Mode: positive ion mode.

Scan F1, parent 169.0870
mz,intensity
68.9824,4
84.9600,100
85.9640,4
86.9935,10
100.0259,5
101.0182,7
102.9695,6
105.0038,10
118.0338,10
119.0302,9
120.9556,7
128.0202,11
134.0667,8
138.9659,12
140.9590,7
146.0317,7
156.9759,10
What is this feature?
Ion formula probably C9H13O3+. This scan alone may not settle the call. Much of the strong signal is not assigned to this ion. Observed at 0.2 min.

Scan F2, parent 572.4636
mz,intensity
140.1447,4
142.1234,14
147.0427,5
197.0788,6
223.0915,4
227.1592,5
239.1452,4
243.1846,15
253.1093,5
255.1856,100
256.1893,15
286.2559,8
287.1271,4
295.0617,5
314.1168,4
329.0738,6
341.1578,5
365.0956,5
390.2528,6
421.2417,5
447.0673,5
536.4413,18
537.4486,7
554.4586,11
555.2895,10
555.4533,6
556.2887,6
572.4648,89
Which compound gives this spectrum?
Precursor loses 2 H2O to 536.4413. Low-mass fragments fit 142.1234 C8H16NO+. No confident formula. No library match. Observed at 4.6 min.

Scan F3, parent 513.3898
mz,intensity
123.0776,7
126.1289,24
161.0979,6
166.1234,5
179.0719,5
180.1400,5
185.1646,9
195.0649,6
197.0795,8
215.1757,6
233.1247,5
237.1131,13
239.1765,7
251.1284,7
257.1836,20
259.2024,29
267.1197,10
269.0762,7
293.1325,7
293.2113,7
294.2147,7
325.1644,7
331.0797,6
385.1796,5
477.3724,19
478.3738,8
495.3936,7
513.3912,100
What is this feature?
Low-mass fragments fit 166.1234 C10H16NO+, 126.1289 C8H16N+. No confident formula. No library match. Observed at 4.5 min.

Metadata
Organism or sample type: Ceratotherium simum simum
Mass spectrometer: maXis
Preparation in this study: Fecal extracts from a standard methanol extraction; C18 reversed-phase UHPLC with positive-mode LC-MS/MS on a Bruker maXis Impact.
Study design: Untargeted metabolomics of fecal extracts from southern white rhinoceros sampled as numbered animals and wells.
This injection: method: C18 RP-UHPLC, positive mode, Bruker maXis Impact; extract: methanol; material: feces
Study: SD Zoo - TheWilds - Maxis
